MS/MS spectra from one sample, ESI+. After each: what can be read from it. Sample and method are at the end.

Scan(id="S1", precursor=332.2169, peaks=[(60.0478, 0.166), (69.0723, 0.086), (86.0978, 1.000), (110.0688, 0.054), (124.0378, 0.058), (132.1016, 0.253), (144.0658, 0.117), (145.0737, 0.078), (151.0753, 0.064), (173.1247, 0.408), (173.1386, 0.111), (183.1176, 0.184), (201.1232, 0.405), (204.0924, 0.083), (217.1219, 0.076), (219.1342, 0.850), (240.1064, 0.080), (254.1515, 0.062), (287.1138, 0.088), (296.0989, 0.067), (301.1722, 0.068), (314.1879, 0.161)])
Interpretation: Tentative composition C15H30N3O5+. This scan alone may not settle the call. Retention time: 636 s.

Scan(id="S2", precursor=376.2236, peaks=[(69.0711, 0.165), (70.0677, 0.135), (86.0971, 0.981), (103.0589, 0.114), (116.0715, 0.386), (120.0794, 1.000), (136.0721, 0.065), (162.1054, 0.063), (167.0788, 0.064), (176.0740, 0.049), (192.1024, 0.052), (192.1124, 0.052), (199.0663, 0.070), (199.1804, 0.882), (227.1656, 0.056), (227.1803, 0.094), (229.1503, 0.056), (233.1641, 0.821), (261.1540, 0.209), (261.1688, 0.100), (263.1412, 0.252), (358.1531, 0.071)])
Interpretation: Fragments with one fitting formula: 116.0715 C5H10NO2+, 86.0971 C5H12N+, 69.0711 C5H9+. Retention time: 639 s.

Scan(id="S3", precursor=489.2710, peaks=[(70.0671, 0.363), (86.0974, 0.070, "C5H12N+"), (91.0536, 0.020, "C7H7+"), (98.0611, 0.028, "C5H8NO+"), (116.0697, 0.101, "C5H10NO2+"), (119.0521, 0.025), (136.0755, 0.417, "C8H10NO+"), (183.1484, 0.367, "C10H19N2O+"), (211.1424, 0.485), (233.1272, 0.456, "C13H17N2O2+"), (261.1236, 0.347, "C14H17N2O3+"), (262.1084, 0.028, "C14H16NO4+"), (279.1317, 0.421, "C9H19N4O6+"), (305.1585, 0.023), (374.2054, 0.435, "C20H28N3O4+"), (376.1857, 0.249, "C19H26N3O5+"), (392.2159, 0.020, "C20H30N3O5+ (loss of C5H7NO)"), (489.2684, 1.000, "C25H37N4O6+ precursor")])
Interpretation: Composition C25H37N4O6+; not identified further. Likely class: Polypeptides. Retention time: 640 s.

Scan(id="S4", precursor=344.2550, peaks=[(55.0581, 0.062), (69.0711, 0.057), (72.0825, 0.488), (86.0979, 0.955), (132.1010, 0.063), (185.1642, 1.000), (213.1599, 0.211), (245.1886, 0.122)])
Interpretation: Tentative composition C17H34N3O4+. This scan alone may not settle the call. Retention time: 641 s.

Scan(id="S5", precursor=332.2182, peaks=[(60.0459, 0.083), (86.0968, 0.358, "C5H12N+"), (87.0568, 0.056), (128.1053, 0.096), (173.1286, 1.000, "C8H17N2O2+"), (201.1201, 0.117), (245.1930, 0.043)])
Interpretation: C15H30N3O5+; most likely C15H29N3O5 as [M+H]+. No structure assigned. This scan alone may not settle the call. Retention time: 641 s.
Structure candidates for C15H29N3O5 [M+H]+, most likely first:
- Ile-Ser-Ile, CCC(C)C(N)C(=O)NC(CO)C(=O)NC(C(=O)O)C(C)CC: 0.10
- Leu-Ser-Leu, CC(C)CC(N)C(=O)NC(CO)C(=O)NC(CC(C)C)C(=O)O: 0.05
- Ile-Ser-Leu, CCC(C)C(N)C(=O)NC(CO)C(=O)NC(CC(C)C)C(=O)O: 0.04
- Leu-Ser-Ile, CCC(C)C(NC(=O)C(CO)NC(=O)C(N)CC(C)C)C(=O)O: 0.04
- something else: 0.77

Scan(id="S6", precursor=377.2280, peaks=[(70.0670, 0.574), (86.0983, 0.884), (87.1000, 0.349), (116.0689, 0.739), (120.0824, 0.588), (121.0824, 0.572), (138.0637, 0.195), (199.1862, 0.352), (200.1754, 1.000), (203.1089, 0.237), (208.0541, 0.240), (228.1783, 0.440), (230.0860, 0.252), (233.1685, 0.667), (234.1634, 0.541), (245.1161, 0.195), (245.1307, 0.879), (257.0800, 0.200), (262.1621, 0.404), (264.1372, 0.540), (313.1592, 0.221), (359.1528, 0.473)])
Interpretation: Tentative composition C20H30N3O4+. The selected precursor is its M+1 isotope peak. Retention time: 642 s.

Scan(id="S7", precursor=332.2188, peaks=[(60.0469, 0.057), (86.0977, 0.404), (87.0557, 0.067, "C3H7N2O+"), (128.1045, 0.099), (173.1278, 1.000, "C8H17N2O2+"), (201.1218, 0.128)])
Interpretation: C15H30N3O5+; most likely C15H29N3O5 as [M+H]+. No structure assigned. This scan alone may not settle the call. Retention time: 643 s.
Structure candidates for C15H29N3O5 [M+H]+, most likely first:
- Ile-Ser-Ile, CCC(C)C(N)C(=O)NC(CO)C(=O)NC(C(=O)O)C(C)CC: 0.09
- Leu-Ser-Leu, CC(C)CC(N)C(=O)NC(CO)C(=O)NC(CC(C)C)C(=O)O: 0.05
- Ile-Ser-Leu, CCC(C)C(N)C(=O)NC(CO)C(=O)NC(CC(C)C)C(=O)O: 0.04
- Leu-Ser-Ile, CCC(C)C(NC(=O)C(CO)NC(=O)C(N)CC(C)C)C(=O)O: 0.03
- something else: 0.79

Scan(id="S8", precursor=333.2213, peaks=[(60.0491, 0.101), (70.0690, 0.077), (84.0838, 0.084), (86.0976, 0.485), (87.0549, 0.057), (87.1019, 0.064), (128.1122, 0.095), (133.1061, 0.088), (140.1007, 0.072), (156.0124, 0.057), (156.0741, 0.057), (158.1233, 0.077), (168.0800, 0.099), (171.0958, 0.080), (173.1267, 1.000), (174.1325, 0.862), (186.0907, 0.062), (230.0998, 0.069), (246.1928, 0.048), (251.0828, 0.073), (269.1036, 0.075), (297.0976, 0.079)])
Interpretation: Fragments with one fitting formula: 87.0549 C3H7N2O+, 86.0976 C5H12N+. Retention time: 644 s.

Scan(id="S9", precursor=231.1707, peaks=[(71.0488, 0.132, "C4H7O+"), (72.0530, 0.045), (79.0562, 0.048), (86.0954, 1.000, "C5H12N+"), (87.0977, 0.042), (99.0416, 0.172), (100.0428, 0.071), (129.0663, 0.066, "C5H9N2O2+"), (142.0678, 0.053), (144.0399, 0.054), (157.1310, 0.173), (160.1304, 0.426)])
Interpretation: Tentative composition C11H23N2O3+. This spectrum alone may not be enough to confirm it. Retention time: 645 s.
Structure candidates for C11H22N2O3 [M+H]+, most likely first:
- CCOC(=O)C(CC(C)C)NC(=O)C(C)N: 0.21
- ethyl 2-[[(2S)-2-aminopropanoyl]amino]-3-methylpentanoate, CCOC(=O)C(NC(=O)C(C)N)C(C)CC: 0.08
- something else: 0.71

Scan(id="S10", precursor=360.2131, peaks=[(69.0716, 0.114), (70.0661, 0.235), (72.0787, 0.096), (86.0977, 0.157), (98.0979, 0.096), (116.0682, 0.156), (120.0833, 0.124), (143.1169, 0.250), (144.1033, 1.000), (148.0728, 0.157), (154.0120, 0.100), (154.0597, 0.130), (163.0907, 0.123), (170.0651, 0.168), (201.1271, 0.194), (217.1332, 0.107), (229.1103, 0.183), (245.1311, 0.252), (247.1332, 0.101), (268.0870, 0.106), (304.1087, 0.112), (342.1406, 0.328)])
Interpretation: Composition C16H30N3O6+; not identified further. This scan alone may not settle the call. Retention time: 645 s.

Scan(id="S11", precursor=309.0967, peaks=[(89.0388, 0.171, "C7H5+"), (117.0331, 0.187, "C8H5O+"), (134.0376, 0.058), (145.0275, 0.822, "C9H5O2+"), (149.0588, 0.176, "C9H9O2+"), (154.0190, 0.063), (172.0591, 0.062), (177.0542, 1.000, "C10H9O3+"), (206.0816, 0.054), (268.0852, 0.165), (291.0911, 0.054)])
Interpretation: C15H17O7+; most likely C15H16O7 as [M+H]+. No structure assigned. Likely class: Cinnamic acids and derivatives. Retention time: 647 s.

Scan(id="S12", precursor=230.1393, peaks=[(71.0513, 0.601), (86.0978, 0.385), (99.0448, 1.000, "C5H7O2+"), (132.1025, 0.103, "C6H14NO2+ (loss of C5H6O2)")])
Interpretation: C11H20NO4+; most likely C11H19NO4 as [M+H]+. No structure assigned. Likely class: Carboxylic acids and derivatives. This scan alone may not settle the call. Retention time: 648 s.
Structure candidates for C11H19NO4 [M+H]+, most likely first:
- 4-methyl-2-(4-oxopentanoylamino)pentanoic acid, CC(=O)CCC(=O)NC(CC(C)C)C(=O)O: 0.19
- something else: 0.81

Scan(id="S13", precursor=416.2494, peaks=[(86.0981, 0.789), (87.0567, 0.101), (132.1028, 0.419, "C6H14NO2+"), (143.1191, 1.000, "C7H15N2O+"), (155.1171, 0.104, "C8H15N2O+"), (170.0989, 0.083), (171.1121, 0.285, "C8H15N2O2+"), (183.1165, 0.094, "C14H15+"), (189.1223, 0.213), (200.1375, 0.099), (201.1209, 0.104), (210.1250, 0.110), (211.1835, 0.092), (228.1376, 0.183, "C15H18NO+"), (246.1451, 0.500, "C10H20N3O4+"), (256.1308, 0.166), (257.1568, 0.105), (285.1541, 0.191, "C12H21N4O4+"), (359.2443, 0.068), (369.2116, 0.134, "C17H29N4O5+ (loss of CH5NO)"), (398.2419, 0.416, "C18H32N5O5+ (loss of H2O)"), (416.2520, 0.353, "C18H34N5O6+ precursor")])
Interpretation: [M+H]+ of C18H33N5O6; a weak lead is CC(C)CC(NC(=O)CNC(=O)CNC(=O)C(CC(C)C)NC(=O)CN)C(=O)O or something close to it. Likely class: Polypeptides. Retention time: 649 s.
Structure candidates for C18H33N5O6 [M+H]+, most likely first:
- CC(C)CC(NC(=O)CNC(=O)CNC(=O)C(CC(C)C)NC(=O)CN)C(=O)O: 0.21
- something else: 0.79

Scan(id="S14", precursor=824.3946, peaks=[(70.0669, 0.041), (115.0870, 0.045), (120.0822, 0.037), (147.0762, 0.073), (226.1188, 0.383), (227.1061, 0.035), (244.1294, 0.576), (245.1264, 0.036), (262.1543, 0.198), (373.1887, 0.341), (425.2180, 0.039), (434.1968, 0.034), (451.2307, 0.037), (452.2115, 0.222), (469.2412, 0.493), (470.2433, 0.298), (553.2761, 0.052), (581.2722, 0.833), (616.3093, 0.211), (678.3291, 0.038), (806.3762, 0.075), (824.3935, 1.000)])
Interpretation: Fragments with one fitting formula: 147.0762 C5H11N2O3+, 115.0870 C5H11N2O+. Retention time: 654 s.

Scan(id="S15", precursor=257.1862, peaks=[(69.0726, 0.100), (70.0671, 1.000), (86.0973, 0.351, "C5H12N+"), (116.0716, 0.041, "C5H10NO2+"), (144.1021, 0.955, "C7H14NO2+")])
Interpretation: C13H25N2O3+; most likely C13H24N2O3 as [M+H]+. No structure assigned. Likely class: Carboxylic acids and derivatives. Retention time: 657 s.
Structure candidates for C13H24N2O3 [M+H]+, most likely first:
- CCOC(=O)C1CCCN1C(=O)C(N)C(C)CC: 0.45
- something else: 0.55

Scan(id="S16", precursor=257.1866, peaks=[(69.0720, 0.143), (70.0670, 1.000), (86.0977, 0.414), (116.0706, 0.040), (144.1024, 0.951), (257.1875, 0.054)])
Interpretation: Tentative composition C13H25N2O3+. This scan alone may not settle the call. Retention time: 658 s.

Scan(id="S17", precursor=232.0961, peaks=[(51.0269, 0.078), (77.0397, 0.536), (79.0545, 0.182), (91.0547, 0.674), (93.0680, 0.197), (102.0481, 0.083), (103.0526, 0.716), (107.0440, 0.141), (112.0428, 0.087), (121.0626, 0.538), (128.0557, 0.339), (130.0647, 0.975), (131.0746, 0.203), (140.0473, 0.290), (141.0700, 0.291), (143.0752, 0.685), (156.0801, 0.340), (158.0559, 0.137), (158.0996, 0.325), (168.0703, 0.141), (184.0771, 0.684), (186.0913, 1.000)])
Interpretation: Mass differences fit CH2O2 to 186.0913, C5H7NO3 to 103.0526. Fragments with one fitting formula: 141.0700 C11H9+, 130.0647 C9H8N+, 91.0547 C7H7+, 79.0545 C6H7+, 77.0397 C6H5+. Retention time: 659 s.

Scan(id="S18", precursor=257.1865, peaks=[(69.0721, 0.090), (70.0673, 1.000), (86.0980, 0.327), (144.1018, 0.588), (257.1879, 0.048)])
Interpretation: Tentative composition C13H25N2O3+. This scan alone may not settle the call. Much of the strong signal is not assigned to this ion. Retention time: 659 s.

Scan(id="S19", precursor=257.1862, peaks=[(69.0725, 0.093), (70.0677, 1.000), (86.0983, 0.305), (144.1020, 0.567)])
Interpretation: Tentative composition C13H25N2O3+. This scan alone may not settle the call. Much of the strong signal is not assigned to this ion. Retention time: 660 s.

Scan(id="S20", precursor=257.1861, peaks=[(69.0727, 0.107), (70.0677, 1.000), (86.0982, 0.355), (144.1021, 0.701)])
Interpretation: Tentative composition C13H25N2O3+. This scan alone may not settle the call. Much of the strong signal is not assigned to this ion. Retention time: 661 s.

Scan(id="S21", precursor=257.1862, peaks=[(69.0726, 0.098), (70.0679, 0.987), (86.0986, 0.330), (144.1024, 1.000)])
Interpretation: C13H25N2O3+; most likely C13H24N2O3 as [M+H]+. No structure assigned. Much of the strong signal is not assigned to this ion. Retention time: 663 s.

Scan(id="S22", precursor=309.0970, peaks=[(89.0387, 0.149, "C7H5+"), (106.0493, 0.045), (117.0324, 0.322, "C8H5O+"), (134.0370, 0.072), (136.0740, 0.109), (145.0295, 0.783, "C9H5O2+"), (149.0592, 0.178, "C9H9O2+"), (177.0551, 1.000, "C10H9O3+"), (177.0813, 0.051), (232.0747, 0.066), (291.1462, 0.043)])
Interpretation: C15H17O7+; most likely C15H16O7 as [M+H]+. No structure assigned. Likely class: Cinnamic acids and derivatives. Retention time: 663 s.

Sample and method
Source given for the study: vinegar
Instrument: Agilent 5977B,  TripleTOF5600
Material: commercial vinegar
Dataset: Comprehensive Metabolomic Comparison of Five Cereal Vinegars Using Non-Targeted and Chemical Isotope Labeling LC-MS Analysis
